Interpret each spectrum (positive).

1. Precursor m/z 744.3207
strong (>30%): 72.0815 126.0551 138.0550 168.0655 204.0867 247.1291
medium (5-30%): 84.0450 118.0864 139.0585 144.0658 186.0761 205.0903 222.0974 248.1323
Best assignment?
By mass alone: 138.0550 C7H8NO2+, 126.0551 C6H8NO2+, 72.0815 C4H10N+. Formula: undetermined. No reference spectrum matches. tR 4.0 min.

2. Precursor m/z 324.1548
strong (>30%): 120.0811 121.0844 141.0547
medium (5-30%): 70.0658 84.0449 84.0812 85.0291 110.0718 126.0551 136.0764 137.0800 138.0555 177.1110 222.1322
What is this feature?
By mass alone: 141.0547 C7H9O3+, 120.0811 C8H10N+, 110.0718 C5H8N3+. Commonly read as 120.0811 (phenylalanine immonium), 110.0718 (histidine immonium), though other structures fit. Formula candidates: C15H22N3O5+, score 0.19. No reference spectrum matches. tR 4.0 min.

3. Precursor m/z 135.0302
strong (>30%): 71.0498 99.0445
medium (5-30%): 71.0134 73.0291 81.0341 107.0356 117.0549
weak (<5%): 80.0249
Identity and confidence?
Ion formula probably C5H3N4O+. This ion alone may not settle the call. Much of the strong signal is not assigned to this ion. tR 4.2 min.

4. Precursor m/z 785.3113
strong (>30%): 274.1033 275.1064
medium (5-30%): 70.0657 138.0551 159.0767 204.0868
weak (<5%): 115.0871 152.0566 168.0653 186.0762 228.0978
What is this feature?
By mass alone: 159.0767 C6H11N2O3+, 138.0551 C7H8NO2+, 70.0657 C4H8N+. Formula: undetermined. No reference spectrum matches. tR 4.2 min.

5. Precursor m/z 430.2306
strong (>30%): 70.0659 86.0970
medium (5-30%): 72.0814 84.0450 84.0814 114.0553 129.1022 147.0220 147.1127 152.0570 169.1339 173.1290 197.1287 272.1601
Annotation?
By mass alone: 169.1339 C9H17N2O+, 86.0970 C5H12N+, 72.0814 C4H10N+. Commonly read as 86.0970 (leucine or isoleucine immonium), though other structures fit. Formula: undetermined. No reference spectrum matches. tR 4.2 min.

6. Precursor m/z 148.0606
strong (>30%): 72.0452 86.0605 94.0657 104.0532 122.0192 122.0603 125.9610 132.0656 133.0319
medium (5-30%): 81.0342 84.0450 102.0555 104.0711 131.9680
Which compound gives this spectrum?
Losses from the precursor: CO2 to 104.0711, CH2O2 to 102.0555, CH2O2 + H2O to 84.0450. Peaks explained: 86.0605 C4H8NO+, 72.0452 C3H6NO+. Ion formula probably C5H10NO4+. Much of the strong signal is not assigned to this ion. tR 4.2 min.

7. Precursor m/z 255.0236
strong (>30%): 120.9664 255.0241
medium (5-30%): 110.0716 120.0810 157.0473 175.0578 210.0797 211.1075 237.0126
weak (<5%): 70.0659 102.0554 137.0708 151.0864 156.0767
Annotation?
Losses from the precursor: H2O to 237.0126, HPO3 to 175.0578, H3PO4 to 157.0473. Formula candidates: C5H13NaO8P+, score 0.15. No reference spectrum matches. tR 4.2 min.

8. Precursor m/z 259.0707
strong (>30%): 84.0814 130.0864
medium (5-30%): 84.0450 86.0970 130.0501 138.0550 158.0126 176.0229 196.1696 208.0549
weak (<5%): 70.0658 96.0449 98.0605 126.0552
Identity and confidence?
By mass alone: 138.0550 C7H8NO2+, 84.0814 C5H10N+, 84.0450 C4H6NO+. Commonly read as 84.0814 (lysine or pipecolate immonium), though other structures fit. Formula: undetermined. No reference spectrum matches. tR 4.2 min.

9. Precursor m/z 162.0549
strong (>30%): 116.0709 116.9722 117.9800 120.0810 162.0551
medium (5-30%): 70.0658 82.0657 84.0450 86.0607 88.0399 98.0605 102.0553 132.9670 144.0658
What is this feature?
Ion formula probably C9H8NO2+. The call may need more than this one scan. tR 4.3 min.

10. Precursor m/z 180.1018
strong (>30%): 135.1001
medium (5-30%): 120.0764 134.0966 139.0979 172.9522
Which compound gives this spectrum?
Losses from the precursor: CH2O2 to 134.0966. C10H14NO2+; most likely C10H13NO2 as [M+H]+. No structure assigned. Much of the strong signal is not assigned to this ion. tR 4.3 min.

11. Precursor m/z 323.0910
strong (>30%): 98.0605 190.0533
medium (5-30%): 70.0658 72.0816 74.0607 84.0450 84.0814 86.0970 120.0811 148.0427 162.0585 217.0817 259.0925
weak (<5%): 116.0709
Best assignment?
Assigned ions: 190.0533 C7H12NO3S+, 98.0605 C5H8NO+. C11H19N2O7S+; most likely C11H18N2O7S as [M+H]+. No structure assigned. Class: Carboxylic acids and derivatives. tR 4.3 min.
Structure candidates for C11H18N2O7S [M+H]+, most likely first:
CC(=O)NC(CCS(C)=O)C(=O)NC(CC(=O)O)C(=O)O (in silico) 16%
something else 84%

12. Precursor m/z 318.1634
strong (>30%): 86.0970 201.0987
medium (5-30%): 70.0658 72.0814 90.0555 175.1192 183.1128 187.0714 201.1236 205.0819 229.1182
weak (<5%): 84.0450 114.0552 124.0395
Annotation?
By mass alone: 86.0970 C5H12N+, 72.0814 C4H10N+, 70.0658 C4H8N+. Commonly read as 86.0970 (leucine or isoleucine immonium), 70.0658 (proline immonium), though other structures fit. Formula: undetermined. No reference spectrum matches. tR 4.4 min.

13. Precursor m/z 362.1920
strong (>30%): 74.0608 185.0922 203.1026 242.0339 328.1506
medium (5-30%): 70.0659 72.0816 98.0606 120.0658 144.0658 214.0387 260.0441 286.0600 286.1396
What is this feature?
Fragments: 328.1506 C14H22N3O6+, 203.1026 C8H15N2O4+, 185.0922 C8H13N2O3+, 74.0608 C3H8NO+. C15H28N3O7+; most likely C15H27N3O7 as [M+H]+. No structure assigned. tR 4.5 min.

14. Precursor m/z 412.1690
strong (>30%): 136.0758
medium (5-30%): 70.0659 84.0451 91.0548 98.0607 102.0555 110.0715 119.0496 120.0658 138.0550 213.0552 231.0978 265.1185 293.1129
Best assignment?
By mass alone: 138.0550 C7H8NO2+, 136.0758 C8H10NO+, 84.0451 C4H6NO+. Commonly read as 136.0758 (tyrosine immonium), though other structures fit. Formula: undetermined. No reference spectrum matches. tR 4.5 min.

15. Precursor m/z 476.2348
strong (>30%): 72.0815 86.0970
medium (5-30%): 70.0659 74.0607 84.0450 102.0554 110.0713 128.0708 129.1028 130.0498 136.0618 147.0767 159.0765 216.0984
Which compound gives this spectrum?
Fragments: 129.1028 C6H13N2O+, 86.0970 C5H12N+, 84.0450 C4H6NO+, 74.0607 C3H8NO+, 72.0815 C4H10N+, 70.0659 C4H8N+. Ion formula probably C19H34N5O9+. tR 4.5 min.

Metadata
Source: Streptomyces clavuligerus
Strain: ATCC 27064
Study: Streptomyces clavuligerus Lab
Accession: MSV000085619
